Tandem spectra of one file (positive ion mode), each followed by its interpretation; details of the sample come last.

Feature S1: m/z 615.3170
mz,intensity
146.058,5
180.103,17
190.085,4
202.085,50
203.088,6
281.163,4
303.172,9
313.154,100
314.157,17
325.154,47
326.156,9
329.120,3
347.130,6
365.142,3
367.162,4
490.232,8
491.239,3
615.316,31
[M+Na]+ of C33H44N4O6, probably Urobilinogen, CCC1=C(C)C(Cc2[nH]c(Cc3[nH]c(CC4NC(=O)C(C)=C4CC)c(C)c3CCC(=O)O)c(CCC(=O)O)c2C)NC1=O. Likely class: Tetrapyrroles and derivatives. Estimated probability 0.71. Elutes at 5.3 min.
Chance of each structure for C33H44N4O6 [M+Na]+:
  Urobilinogen, CCC1=C(C)C(Cc2[nH]c(Cc3[nH]c(CC4NC(=O)C(C)=C4CC)c(C)c3CCC(=O)O)c(CCC(=O)O)c2C)NC1=O, p=71%
  CCC1=C(C)C(Cc2[nH]c(Cc3[nH]c(CC4NC(=O)C(CC)=C4C)c(C)c3CCC(=O)O)c(CCC(=O)O)c2C)NC1=O, p=8%
  not listed, p=21%
Fragment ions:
  146.058 = C7H9NNaO+
  180.103 = C10H14NO2+
  202.085 = C10H13NNaO2+
  615.316 = precursor

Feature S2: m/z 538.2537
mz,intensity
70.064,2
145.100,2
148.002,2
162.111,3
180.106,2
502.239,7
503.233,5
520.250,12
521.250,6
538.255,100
Ion formula probably C30H34F2N3O4+. This scan alone may not settle the call. Elutes at 5.0 min.

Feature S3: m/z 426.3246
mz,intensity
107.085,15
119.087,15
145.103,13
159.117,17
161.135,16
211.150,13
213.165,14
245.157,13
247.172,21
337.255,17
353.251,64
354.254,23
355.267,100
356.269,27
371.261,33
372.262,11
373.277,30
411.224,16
Ion formula probably C24H44NO5+. This scan alone may not settle the call. Much of the strong signal is not assigned to this ion. Elutes at 4.8 min.

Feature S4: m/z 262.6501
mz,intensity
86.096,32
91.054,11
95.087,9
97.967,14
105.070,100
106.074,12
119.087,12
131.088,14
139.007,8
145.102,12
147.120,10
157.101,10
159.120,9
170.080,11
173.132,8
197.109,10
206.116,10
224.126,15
Unknown. Elutes at 4.7 min.

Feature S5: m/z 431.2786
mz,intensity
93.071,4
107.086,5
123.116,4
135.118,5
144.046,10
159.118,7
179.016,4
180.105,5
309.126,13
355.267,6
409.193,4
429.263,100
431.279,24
Ion formula probably C24H40NaO5+. Elutes at 4.6 min.

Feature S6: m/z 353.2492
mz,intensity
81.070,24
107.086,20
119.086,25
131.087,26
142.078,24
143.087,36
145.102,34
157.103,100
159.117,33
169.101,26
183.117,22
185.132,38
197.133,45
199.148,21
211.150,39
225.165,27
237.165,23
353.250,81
Composition C24H33O2+; not identified further. Possibly formed in the source. Estimated probability 1.00. Elutes at 4.6 min.
Fragment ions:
  81.070 = C6H9+
  107.086 = C8H11+
  119.086 = C9H11+
  131.087 = C10H11+
  143.087 = C11H11+
  145.102 = C11H13+
  159.117 = C12H15+
  169.101 = C13H13+
  183.117 = C14H15+
  185.132 = C14H17+
  197.133 = C15H17+
  199.148 = C15H19+
  211.150 = C16H19+
  225.165 = C17H21+
  237.165 = C18H21+
  353.250 = precursor

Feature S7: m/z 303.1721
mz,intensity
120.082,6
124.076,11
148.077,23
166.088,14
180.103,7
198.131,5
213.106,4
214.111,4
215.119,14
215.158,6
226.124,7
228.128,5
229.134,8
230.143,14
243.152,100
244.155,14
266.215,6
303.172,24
Tentatively CCC1=C(C)C(=O)NC1=Cc1[nH]c(C)c(CCC(=O)O)c1C or a related isomer (C17H22N2O3, [M+H]+). Estimated probability 0.51. Elutes at 4.8 min.
Chance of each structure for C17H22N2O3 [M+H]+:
  CCC1=C(C)C(=O)NC1=Cc1[nH]c(C)c(CCC(=O)O)c1C, p=10%
  CCC1=C(CC)C(=Cc2[nH]cc(CCC(=O)O)c2C)NC1=O, p=4%
  CCC1=C(C)C(=O)NC1=Cc1cc(C)c(CCCC(=O)O)[nH]1, p=3%
  not listed, p=83%
Fragment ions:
  120.082 = C8H10N+
  124.076 = C7H10NO+
  148.077 = C9H10NO+
  166.088 = C9H12NO2+
  180.103 = C10H14NO2+
  215.119 = C13H15N2O+
  226.124 = C15H16NO+
  229.134 = C14H17N2O+
  243.152 = C15H19N2O+
  303.172 = precursor

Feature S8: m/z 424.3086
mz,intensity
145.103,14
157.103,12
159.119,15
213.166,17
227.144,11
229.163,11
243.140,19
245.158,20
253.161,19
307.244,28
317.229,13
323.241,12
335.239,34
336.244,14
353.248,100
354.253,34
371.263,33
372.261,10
Ion formula probably C24H42NO5+. Likely class: Steroids and steroid derivatives. Estimated probability 0.66. Elutes at 4.9 min.
Chance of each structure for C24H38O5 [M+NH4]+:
  3-alpha-7-beta-12-keto, CC(CCC(=O)O)C1CCC2C3C(O)CC4CC(O)CCC4(C)C3CC(=O)C12C, p=28%
  7-Ketodeoxycholic acid, CC(CCC(=O)O)C1CCC2C3C(=O)CC4CC(O)CCC4(C)C3CC(O)C12C, p=6%
  not listed, p=66%
Fragment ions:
  145.103 = C11H13+
  157.103 = C12H13+
  213.166 = C16H21+
  227.144 = C16H19O+
  307.244 = C23H31+
  335.239 = C24H31O+
  353.248 = C24H33O2+

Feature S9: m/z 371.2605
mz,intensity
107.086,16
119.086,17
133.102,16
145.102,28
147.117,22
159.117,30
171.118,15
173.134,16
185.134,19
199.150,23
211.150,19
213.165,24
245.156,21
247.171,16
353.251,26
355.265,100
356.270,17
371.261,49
Composition C24H35O3+; not identified further. Estimated probability 1.00. Elutes at 5.2 min.
Fragment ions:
  107.086 = C8H11+
  119.086 = C9H11+
  133.102 = C10H13+
  145.102 = C11H13+
  147.117 = C11H15+
  159.117 = C12H15+
  171.118 = C13H15+
  173.134 = C13H17+
  185.134 = C14H17+
  199.150 = C15H19+
  211.150 = C16H19+
  213.165 = C16H21+
  245.156 = C16H21O2+
  247.171 = C16H23O2+
  353.251 = C24H33O2+
  371.261 = precursor

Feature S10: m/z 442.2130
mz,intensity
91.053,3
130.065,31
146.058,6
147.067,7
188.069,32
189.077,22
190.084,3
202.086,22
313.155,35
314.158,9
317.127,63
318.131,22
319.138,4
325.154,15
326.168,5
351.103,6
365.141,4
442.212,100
C25H29N3NaO3+; most likely C25H29N3O3 as [M+Na]+. No structure assigned. Estimated probability 0.76. Elutes at 5.0 min.
Fragment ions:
  130.065 = C9H8N+
  146.058 = C7H9NNaO+
  188.069 = C9H11NNaO2+
  190.084 = C9H13NNaO2+
  442.212 = precursor

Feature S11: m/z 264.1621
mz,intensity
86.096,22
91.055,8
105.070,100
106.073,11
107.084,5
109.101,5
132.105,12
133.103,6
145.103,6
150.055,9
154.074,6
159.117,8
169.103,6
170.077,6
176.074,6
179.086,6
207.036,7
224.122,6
C15H22NO3+; most likely C15H21NO3 as [M+H]+. No structure assigned. This scan alone may not settle the call. Estimated probability 0.76. Elutes at 4.7 min.
Fragment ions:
  86.096 = C5H12N+
  91.055 = C7H7+
  105.070 = C8H9+
  109.101 = C8H13+
  150.055 = C8H8NO2+
  159.117 = C12H15+
  169.103 = C13H13+
  179.086 = C14H11+

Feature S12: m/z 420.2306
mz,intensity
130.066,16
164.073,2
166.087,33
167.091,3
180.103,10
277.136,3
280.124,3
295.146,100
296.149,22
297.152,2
Ion formula probably C25H30N3O3+. Estimated probability 0.61. Elutes at 5.0 min.
Fragment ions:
  130.066 = C9H8N+
  166.087 = C9H12NO2+
  180.103 = C10H14NO2+
  295.146 = C18H19N2O2+

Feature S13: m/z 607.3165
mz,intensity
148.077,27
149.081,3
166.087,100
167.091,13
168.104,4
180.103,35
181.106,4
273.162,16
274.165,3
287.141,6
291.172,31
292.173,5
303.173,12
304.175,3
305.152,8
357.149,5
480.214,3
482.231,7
C33H43N4O7+; most likely C33H42N4O7 as [M+H]+. No structure assigned. Estimated probability 0.72. Elutes at 4.7 min.
Fragment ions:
  148.077 = C9H10NO+
  166.087 = C9H12NO2+
  180.103 = C10H14NO2+
  287.141 = C16H19N2O3+
  291.172 = C16H23N2O3+
  305.152 = C16H21N2O4+
  357.149 = C24H21O3+

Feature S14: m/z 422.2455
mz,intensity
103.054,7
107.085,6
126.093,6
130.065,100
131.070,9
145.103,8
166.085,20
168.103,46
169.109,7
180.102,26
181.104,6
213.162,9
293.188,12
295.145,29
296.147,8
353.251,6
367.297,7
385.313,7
Ion formula probably C25H32N3O3+. Estimated probability 0.59. Elutes at 5.1 min.
Fragment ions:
  103.054 = C8H7+
  107.085 = C8H11+
  126.093 = C7H12NO+
  130.065 = C9H8N+
  166.085 = C9H12NO2+
  168.103 = C9H14NO2+
  180.102 = C10H14NO2+
  213.162 = C16H21+
  293.188 = C16H25N2O3+
  295.145 = C18H19N2O2+

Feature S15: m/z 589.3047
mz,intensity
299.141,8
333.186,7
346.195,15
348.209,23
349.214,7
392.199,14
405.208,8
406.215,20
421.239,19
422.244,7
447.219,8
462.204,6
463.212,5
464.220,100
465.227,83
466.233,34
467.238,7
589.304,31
C33H41N4O6+; most likely C33H40N4O6 as [M+H]+. No structure assigned. Estimated probability 0.87. Elutes at 4.6 min.
Chance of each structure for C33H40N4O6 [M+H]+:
  CC=C1C(=CC2=NC(=Cc3[nH]c(CC4NC(=O)C(CC)=C4C)c(C)c3CCC(=O)O)C(CCC(=O)O)=C2C)NC(=O)C1C (in silico), p=13%
  not listed, p=87%
Fragment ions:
  333.186 = C23H25O2+
  346.195 = C22H24N3O+
  348.209 = C22H26N3O+
  405.208 = C26H29O4+
  447.219 = C28H31O5+
  463.212 = C28H31O6+
  465.227 = C28H33O6+
  589.304 = precursor

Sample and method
Organism or sample type: Acinonyx jubatus
Instrument: maXis
Sample metadata: health: healthy; material: feces
Title: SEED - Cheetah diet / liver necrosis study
Keywords: cheetah, liver, diet, food, fecal
MassIVE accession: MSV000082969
